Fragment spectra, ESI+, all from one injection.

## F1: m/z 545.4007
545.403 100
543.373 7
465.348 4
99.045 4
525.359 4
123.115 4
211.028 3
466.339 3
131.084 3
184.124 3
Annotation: Tentative composition C28H58NaO8+. This ion alone may not settle the call. tR 7.6 min.

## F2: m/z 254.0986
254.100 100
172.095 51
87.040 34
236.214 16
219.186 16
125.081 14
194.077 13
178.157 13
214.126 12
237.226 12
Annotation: Tentative composition C10H17NNaO5+. A better scan would help confirm this. tR 7.8 min.

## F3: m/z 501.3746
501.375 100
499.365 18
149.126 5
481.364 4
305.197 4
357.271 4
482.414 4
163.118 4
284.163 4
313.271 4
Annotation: Tentative composition C26H54NaO7+. This ion alone may not settle the call. tR 7.7 min.

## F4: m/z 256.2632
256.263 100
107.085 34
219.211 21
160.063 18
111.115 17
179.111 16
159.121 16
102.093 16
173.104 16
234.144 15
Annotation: Tentative composition C16H34NO+. A better scan would help confirm this. Some main peaks are unassigned, so the spectrum may be mixed. tR 7.5 min.

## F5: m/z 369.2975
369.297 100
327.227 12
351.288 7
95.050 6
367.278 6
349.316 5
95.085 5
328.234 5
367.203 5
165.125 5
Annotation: Ion formula C20H42NaO4+; adduct and structure open. This ion alone may not settle the call. tR 7.7 min.

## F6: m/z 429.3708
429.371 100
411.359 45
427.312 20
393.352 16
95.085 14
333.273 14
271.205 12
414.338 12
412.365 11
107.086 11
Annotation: Tentative composition C29H49O2+. A better scan would help confirm this. tR 7.8 min.

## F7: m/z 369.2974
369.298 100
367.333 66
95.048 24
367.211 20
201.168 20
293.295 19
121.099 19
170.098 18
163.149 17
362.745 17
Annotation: Tentative composition C20H42NaO4+. This ion alone may not settle the call. Some main peaks are unassigned, so the spectrum may be mixed. tR 7.8 min.

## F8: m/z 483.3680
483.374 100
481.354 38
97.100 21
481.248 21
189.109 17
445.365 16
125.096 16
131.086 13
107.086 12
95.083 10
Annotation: Small ions: 131.086 C10H11+, 107.086 C8H11+, 97.100 C7H13+. tR 8.2 min.

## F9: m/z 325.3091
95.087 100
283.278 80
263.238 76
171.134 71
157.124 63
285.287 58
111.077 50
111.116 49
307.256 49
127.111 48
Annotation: Tentative composition C21H41O2+. A better scan would help confirm this. Some main peaks are unassigned, so the spectrum may be mixed. tR 7.7 min.

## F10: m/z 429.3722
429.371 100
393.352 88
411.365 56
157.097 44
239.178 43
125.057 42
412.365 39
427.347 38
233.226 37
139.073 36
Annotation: Ion formula C29H49O2+; adduct and structure open. Some main peaks are unassigned, so the spectrum may be mixed. tR 7.9 min.

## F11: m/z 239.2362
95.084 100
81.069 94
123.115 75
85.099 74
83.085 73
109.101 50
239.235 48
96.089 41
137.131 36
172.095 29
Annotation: Ion formula C16H31O+; adduct and structure open. A better scan would help confirm this. tR 7.9 min.

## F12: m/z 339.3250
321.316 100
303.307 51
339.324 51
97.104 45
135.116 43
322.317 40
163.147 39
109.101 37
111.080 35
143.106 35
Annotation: Ion formula C22H43O2+; adduct and structure open. tR 7.9 min.

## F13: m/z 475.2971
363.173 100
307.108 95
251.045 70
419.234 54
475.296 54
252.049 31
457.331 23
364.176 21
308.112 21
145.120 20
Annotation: Tentative composition C28H44O4P+. tR 7.7 min.
Possible structures for C28H43O4P [M+H]+ (probability): CC(C)(C)CC(C)(C)c1ccc(OP(=O)(O)Oc2ccc(C(C)(C)CC(C)(C)C)cc2)cc1 18% | bis(2,4-ditert-butylphenyl) hydrogen phosphate, CC(C)(C)c1ccc(OP(=O)(O)Oc2ccc(C(C)(C)C)cc2C(C)(C)C)c(C(C)(C)C)c1 5% | bis(4-octylphenyl) hydrogen phosphate, CCCCCCCCc1ccc(OP(=O)(O)Oc2ccc(CCCCCCCC)cc2)cc1 4% | something else 73%
Assigned peaks: m/z 251.045 C12H12O4P+ | m/z 307.108 C16H20O4P+ | m/z 363.173 C20H28O4P+ | m/z 419.234 C24H36O4P+ (loss of C4H8) | m/z 475.296 precursor

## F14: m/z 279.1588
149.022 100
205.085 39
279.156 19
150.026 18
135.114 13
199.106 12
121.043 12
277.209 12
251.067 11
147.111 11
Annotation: [M+H]+ of C16H22O4; a weak lead is Dibutyl phthalate, CCCCOC(=O)c1ccccc1C(=O)OCCCC or something close to it. Likely class: Benzene and substituted derivatives. tR 7.5 min.
Possible structures for C16H22O4 [M+H]+ (probability): Dibutyl phthalate, CCCCOC(=O)c1ccccc1C(=O)OCCCC 24% | Butyl isobutyl phthalate, CCCCOC(=O)c1ccccc1C(=O)OCC(C)C 10% | something else 66%
Assigned peaks: m/z 149.022 C8H5O3+ | m/z 205.085 C12H13O3+ (loss of C4H10O) | m/z 279.156 precursor

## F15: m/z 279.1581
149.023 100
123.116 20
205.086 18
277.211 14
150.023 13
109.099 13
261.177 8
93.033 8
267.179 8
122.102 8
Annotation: [M+H]+ of C16H22O4; a weak lead is Dibutyl phthalate, CCCCOC(=O)c1ccccc1C(=O)OCCCC or something close to it. Likely class: Benzene and substituted derivatives. tR 7.5 min.
Possible structures for C16H22O4 [M+H]+ (probability): Dibutyl phthalate, CCCCOC(=O)c1ccccc1C(=O)OCCCC 32% | Butyl isobutyl phthalate, CCCCOC(=O)c1ccccc1C(=O)OCC(C)C 4% | Diisobutyl phthalate, CC(C)COC(=O)c1ccccc1C(=O)OCC(C)C 3% | something else 61%
Assigned peaks: m/z 93.033 C6H5O+ | m/z 123.116 C9H15+ | m/z 149.023 C8H5O3+ | m/z 205.086 C12H13O3+ (loss of C4H10O)

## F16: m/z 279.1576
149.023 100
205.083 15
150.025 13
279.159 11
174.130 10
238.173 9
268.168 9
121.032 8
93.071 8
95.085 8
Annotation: Tentative composition C14H24NaO4+. tR 7.6 min.

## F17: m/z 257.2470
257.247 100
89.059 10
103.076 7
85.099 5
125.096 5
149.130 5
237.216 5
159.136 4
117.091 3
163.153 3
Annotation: Ion formula C16H33O2+; adduct and structure open. tR 7.9 min.

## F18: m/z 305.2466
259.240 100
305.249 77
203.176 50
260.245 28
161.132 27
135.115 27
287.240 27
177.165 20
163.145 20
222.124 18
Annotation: Tentative composition C20H33O2+. Some main peaks are unassigned, so the spectrum may be mixed. tR 7.7 min.

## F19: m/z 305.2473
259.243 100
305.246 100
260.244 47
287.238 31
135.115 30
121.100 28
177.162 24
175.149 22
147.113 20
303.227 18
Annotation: Ion formula C20H33O2+; adduct and structure open. tR 7.7 min.

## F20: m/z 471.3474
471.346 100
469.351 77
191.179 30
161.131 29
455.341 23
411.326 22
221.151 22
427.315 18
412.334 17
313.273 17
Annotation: Ion formula C30H47O4+; adduct and structure open. tR 7.6 min.

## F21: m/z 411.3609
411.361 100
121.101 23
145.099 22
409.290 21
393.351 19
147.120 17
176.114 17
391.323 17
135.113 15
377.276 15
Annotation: Tentative composition C29H47O+. A better scan would help confirm this. Some main peaks are unassigned, so the spectrum may be mixed. tR 7.5 min.

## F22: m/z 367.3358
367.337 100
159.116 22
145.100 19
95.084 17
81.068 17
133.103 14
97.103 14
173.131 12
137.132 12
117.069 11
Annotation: Ion formula C27H43+; adduct and structure open. A better scan would help confirm this. tR 8.3 min.

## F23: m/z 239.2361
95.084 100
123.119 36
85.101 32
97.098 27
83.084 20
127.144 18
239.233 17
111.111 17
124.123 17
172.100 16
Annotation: Ion formula C16H31O+; adduct and structure open. A better scan would help confirm this. Some main peaks are unassigned, so the spectrum may be mixed. tR 8.0 min.

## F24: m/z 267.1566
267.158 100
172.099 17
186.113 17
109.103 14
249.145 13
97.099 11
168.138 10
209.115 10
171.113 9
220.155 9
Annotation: Precursor loses H2O to 249.145. tR 7.5 min.

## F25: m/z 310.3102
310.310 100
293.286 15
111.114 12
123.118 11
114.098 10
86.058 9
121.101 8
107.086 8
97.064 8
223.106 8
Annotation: Ion formula C20H40NO+; adduct and structure open. tR 8.2 min.

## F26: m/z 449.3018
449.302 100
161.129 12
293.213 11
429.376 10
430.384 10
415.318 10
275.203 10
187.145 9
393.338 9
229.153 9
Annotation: Tentative composition C28H42NaO3+. This ion alone may not settle the call. tR 7.6 min.

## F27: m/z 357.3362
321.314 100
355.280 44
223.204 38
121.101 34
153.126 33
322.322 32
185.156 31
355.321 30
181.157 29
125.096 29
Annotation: Tentative composition C22H45O3+. tR 8.0 min.

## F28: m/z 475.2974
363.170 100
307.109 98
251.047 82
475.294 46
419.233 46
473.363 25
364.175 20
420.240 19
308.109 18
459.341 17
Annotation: Tentative composition C28H44O4P+. Likely class: Organic phosphoric acids and derivatives. tR 7.7 min.
Possible structures for C28H43O4P [M+H]+ (probability): CC(C)(C)CC(C)(C)c1ccc(OP(=O)(O)Oc2ccc(C(C)(C)CC(C)(C)C)cc2)cc1 20% | bis(2,4-ditert-butylphenyl) hydrogen phosphate, CC(C)(C)c1ccc(OP(=O)(O)Oc2ccc(C(C)(C)C)cc2C(C)(C)C)c(C(C)(C)C)c1 6% | bis(4-octylphenyl) hydrogen phosphate, CCCCCCCCc1ccc(OP(=O)(O)Oc2ccc(CCCCCCCC)cc2)cc1 5% | something else 69%
Assigned peaks: m/z 251.047 C12H12O4P+ | m/z 307.109 C16H20O4P+ | m/z 363.170 C20H28O4P+ | m/z 419.233 C24H36O4P+ (loss of C4H8) | m/z 420.240 C24H37O4P+• | m/z 475.294 precursor

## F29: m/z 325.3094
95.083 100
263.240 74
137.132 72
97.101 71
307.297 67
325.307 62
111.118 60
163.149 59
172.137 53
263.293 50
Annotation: Tentative composition C21H41O2+. Some main peaks are unassigned, so the spectrum may be mixed. tR 7.7 min.

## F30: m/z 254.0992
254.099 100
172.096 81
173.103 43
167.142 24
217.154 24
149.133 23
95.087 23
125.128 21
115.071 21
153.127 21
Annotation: Ion formula C10H17NNaO5+; adduct and structure open. A better scan would help confirm this. tR 7.6 min.

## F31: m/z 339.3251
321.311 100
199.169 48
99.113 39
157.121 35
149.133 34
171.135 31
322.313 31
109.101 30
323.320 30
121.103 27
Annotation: Ion formula C22H43O2+; adduct and structure open. Some main peaks are unassigned, so the spectrum may be mixed. tR 8.0 min.

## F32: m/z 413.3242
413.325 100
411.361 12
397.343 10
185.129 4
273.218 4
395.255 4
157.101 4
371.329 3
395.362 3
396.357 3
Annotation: Ion formula C22H46NaO5+; adduct and structure open. This ion alone may not settle the call. tR 7.7 min.

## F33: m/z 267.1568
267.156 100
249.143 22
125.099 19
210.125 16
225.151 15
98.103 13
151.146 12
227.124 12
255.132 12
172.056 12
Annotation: Tentative composition C13H24NaO4+. The call may need more than this one scan. tR 7.6 min.

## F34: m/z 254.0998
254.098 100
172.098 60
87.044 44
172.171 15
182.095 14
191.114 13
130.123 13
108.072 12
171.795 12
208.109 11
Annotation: Tentative composition C10H17NNaO5+. A better scan would help confirm this. tR 7.6 min.

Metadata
Listed for the study as a whole: Homo sapiens, environmental samples
Instrument: maXis
Preparation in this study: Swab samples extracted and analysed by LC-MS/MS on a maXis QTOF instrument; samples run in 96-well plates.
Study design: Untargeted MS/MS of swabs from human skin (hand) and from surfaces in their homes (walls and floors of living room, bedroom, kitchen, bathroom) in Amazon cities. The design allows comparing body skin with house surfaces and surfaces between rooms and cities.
Material: house wall surface
Project: Amazon skin and environmental samples
Keywords: Amazon, skin, environment
Accession: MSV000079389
